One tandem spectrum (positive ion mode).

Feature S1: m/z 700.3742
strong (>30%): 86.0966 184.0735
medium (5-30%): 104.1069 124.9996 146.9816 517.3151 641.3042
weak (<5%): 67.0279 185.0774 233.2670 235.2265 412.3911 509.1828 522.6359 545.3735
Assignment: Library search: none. No confident formula. By mass alone: 104.1069 C5H14NO+, 86.0966 C5H12N+. Eluted at 381 s.

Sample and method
Source: Mus musculus
Acquired on: Q Exactive
Study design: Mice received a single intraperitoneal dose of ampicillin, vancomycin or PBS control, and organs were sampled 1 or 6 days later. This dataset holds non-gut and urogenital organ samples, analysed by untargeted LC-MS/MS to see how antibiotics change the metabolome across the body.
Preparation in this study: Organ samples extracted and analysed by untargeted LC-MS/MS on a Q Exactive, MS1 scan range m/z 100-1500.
Sex: female
Title: ABX 3D Mouse Plates 22-28
